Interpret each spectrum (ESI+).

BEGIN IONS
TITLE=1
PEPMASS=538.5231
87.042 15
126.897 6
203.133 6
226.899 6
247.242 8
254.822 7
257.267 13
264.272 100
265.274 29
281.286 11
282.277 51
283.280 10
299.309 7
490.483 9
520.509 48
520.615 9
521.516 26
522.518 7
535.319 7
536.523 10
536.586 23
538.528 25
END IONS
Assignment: Composition C34H68NO3+; not identified further. A better scan would help confirm this. It comes off at 9.9 min.

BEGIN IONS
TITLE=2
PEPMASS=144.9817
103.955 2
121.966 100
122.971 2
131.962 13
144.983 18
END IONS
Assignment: Likely inorganic or metal-containing ion. It comes off at 9.9 min.

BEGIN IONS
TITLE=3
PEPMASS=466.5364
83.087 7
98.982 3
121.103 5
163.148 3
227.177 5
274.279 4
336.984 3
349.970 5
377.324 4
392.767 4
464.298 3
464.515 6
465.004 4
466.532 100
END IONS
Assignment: Tentative composition C32H68N+. A better scan would help confirm this. It comes off at 9.9 min.

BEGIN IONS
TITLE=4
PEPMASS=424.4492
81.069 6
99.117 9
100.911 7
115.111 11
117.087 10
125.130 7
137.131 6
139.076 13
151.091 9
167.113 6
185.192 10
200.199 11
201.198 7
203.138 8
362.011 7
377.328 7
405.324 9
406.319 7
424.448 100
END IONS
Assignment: Tentative composition C28H58NO+. A better scan would help confirm this. It comes off at 9.9 min.

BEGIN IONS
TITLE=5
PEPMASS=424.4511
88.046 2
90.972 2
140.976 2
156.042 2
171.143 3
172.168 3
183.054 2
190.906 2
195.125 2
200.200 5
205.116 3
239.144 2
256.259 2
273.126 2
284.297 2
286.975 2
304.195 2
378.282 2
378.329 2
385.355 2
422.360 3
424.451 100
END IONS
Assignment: Tentative composition C28H58NO+. It comes off at 10.0 min.

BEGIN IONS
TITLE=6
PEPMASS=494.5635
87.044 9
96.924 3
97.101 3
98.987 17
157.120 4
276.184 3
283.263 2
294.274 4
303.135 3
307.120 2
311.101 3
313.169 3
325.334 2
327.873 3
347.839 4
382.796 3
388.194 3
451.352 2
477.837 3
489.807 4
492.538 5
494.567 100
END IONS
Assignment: Tentative composition C34H72N+. A better scan would help confirm this. It comes off at 10.0 min.

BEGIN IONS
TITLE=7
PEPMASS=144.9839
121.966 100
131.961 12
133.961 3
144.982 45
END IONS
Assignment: Tentative composition C5H2N2NaS+. A better scan would help confirm this. Some main peaks are unassigned, so the spectrum may be mixed. It comes off at 10.1 min.

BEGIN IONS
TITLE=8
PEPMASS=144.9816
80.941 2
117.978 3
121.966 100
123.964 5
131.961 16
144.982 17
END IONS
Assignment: Likely inorganic or metal-containing ion. It comes off at 10.1 min.

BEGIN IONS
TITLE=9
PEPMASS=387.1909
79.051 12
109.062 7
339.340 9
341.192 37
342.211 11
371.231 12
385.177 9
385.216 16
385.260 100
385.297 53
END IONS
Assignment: Tentative composition C21H27N2O5+. A better scan would help confirm this. It comes off at 10.1 min.

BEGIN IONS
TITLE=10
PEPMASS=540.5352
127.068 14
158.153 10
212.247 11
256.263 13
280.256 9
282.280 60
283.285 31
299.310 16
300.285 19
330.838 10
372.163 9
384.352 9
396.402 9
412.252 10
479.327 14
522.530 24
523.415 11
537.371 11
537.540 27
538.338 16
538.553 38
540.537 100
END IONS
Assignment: Composition C34H70NO3+; not identified further. It comes off at 10.2 min.

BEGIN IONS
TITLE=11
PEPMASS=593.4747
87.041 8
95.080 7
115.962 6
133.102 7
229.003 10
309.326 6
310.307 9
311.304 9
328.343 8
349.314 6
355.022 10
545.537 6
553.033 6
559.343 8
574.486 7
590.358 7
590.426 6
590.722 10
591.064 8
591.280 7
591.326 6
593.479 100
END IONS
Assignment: Tentative composition C36H65O6+. A better scan would help confirm this. It comes off at 10.3 min.

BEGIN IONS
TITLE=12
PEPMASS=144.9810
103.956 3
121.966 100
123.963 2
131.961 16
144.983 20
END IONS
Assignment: Likely inorganic or metal-containing ion. It comes off at 10.3 min.

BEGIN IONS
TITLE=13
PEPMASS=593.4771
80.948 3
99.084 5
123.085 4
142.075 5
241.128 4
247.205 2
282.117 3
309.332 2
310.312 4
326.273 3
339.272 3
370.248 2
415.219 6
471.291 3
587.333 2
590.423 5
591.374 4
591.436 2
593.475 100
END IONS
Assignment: Tentative composition C36H65O6+. A better scan would help confirm this. It comes off at 10.3 min.

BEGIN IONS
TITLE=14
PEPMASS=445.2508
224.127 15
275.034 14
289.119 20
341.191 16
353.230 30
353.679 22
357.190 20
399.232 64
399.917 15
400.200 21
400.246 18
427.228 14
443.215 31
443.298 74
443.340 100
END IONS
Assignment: Tentative composition C28H33N2O3+. A better scan would help confirm this. It comes off at 10.3 min.

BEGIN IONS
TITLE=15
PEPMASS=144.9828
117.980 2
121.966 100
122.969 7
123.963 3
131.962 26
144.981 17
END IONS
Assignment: Likely inorganic or metal-containing ion. It comes off at 10.4 min.

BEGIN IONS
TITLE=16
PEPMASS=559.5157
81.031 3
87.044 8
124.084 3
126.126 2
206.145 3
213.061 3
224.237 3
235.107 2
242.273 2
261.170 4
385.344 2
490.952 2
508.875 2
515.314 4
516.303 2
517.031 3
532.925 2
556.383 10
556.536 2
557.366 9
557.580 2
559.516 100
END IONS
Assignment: Tentative composition C34H68N2NaO2+. Another ion of the same compound would help confirm this. It comes off at 10.4 min.

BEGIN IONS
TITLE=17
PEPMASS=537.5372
101.071 5 C4H9N2O+
157.126 5
168.113 5
190.871 4
205.087 6
226.890 5
274.285 4
281.294 18 C18H37N2+
282.280 100 C18H36NO+
283.283 16
284.284 5
291.803 5
299.307 13 C18H39N2O+
300.305 7
311.309 4
311.357 4
357.062 4
364.785 5
417.227 9
479.316 5
494.364 6
537.536 52 C34H69N2O2+ precursor
END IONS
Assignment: C34H69N2O2+; most likely C34H68N2O2 as [M+H]+. No structure assigned. A better scan would help confirm this. It comes off at 10.4 min.
Possible structures for C34H68N2O2 [M+H]+ (probability): N-[2-(hexadecanoylamino)ethyl]hexadecanamide, CCCCCCCCCCCCCCCC(=O)NCCNC(=O)CCCCCCCCCCCCCCC 24%; 2-hexyl-N-[2-(2-hexyldecanoylamino)ethyl]decanamide, CCCCCCCCC(CCCCCC)C(=O)NCCNC(=O)C(CCCCCC)CCCCCCCC 6%; other 70%

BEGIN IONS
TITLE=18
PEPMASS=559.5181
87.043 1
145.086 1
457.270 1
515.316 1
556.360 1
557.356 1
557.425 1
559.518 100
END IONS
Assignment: Tentative composition C34H68N2NaO2+. Another ion of the same compound would help confirm this. It comes off at 10.4 min.

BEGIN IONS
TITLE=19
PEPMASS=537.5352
254.245 2
281.294 11 C18H37N2+
282.280 100 C18H36NO+
283.283 23
284.283 2
299.305 28 C18H39N2O+
300.306 2
537.536 48 C34H69N2O2+ precursor
END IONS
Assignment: [M+H]+ of C34H68N2O2; a weak lead is N-[2-(hexadecanoylamino)ethyl]hexadecanamide, CCCCCCCCCCCCCCCC(=O)NCCNC(=O)CCCCCCCCCCCCCCC or something close to it. Class: Fatty Acyls. It comes off at 10.4 min.
Possible structures for C34H68N2O2 [M+H]+ (probability): N-[2-(hexadecanoylamino)ethyl]hexadecanamide, CCCCCCCCCCCCCCCC(=O)NCCNC(=O)CCCCCCCCCCCCCCC 68%; other 32%

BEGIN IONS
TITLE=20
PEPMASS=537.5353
254.248 3
281.295 25 C18H37N2+
282.280 100 C18H36NO+
283.283 17
284.291 2
299.306 22 C18H39N2O+
300.309 7
310.310 2
537.535 85 C34H69N2O2+ precursor
END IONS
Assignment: [M+H]+ of C34H68N2O2; a weak lead is N-[2-(hexadecanoylamino)ethyl]hexadecanamide, CCCCCCCCCCCCCCCC(=O)NCCNC(=O)CCCCCCCCCCCCCCC or something close to it. Class: Fatty Acyls. It comes off at 10.5 min.
Possible structures for C34H68N2O2 [M+H]+ (probability): N-[2-(hexadecanoylamino)ethyl]hexadecanamide, CCCCCCCCCCCCCCCC(=O)NCCNC(=O)CCCCCCCCCCCCCCC 68%; other 32%

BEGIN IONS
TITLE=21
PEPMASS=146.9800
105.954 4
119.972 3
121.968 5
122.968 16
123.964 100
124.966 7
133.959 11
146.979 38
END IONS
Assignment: Likely inorganic or metal-containing ion. It comes off at 10.5 min.

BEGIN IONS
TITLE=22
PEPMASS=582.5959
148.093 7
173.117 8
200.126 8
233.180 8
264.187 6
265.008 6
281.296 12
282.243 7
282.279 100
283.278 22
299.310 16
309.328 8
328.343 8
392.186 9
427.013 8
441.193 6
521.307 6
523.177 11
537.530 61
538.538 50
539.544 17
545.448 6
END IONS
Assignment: Tentative composition C36H76N3O2+. A better scan would help confirm this. It comes off at 10.5 min.

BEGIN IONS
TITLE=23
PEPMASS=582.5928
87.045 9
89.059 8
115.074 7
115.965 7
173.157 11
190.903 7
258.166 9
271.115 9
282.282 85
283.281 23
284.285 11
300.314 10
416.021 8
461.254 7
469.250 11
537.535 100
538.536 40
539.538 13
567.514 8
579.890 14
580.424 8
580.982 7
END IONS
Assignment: Tentative composition C36H76N3O2+. A better scan would help confirm this. It comes off at 10.5 min.

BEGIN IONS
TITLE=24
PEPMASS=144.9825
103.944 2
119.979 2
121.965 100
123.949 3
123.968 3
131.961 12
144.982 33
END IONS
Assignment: Likely inorganic or metal-containing ion. It comes off at 10.5 min.

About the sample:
Organism: Homo sapiens
MS platform: maXis
Study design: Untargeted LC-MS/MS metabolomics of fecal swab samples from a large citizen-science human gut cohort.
Clinical group: healthy
Extract: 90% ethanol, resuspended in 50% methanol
Material: feces
Project: AmericanGut3K dataset
Tags: Fecal
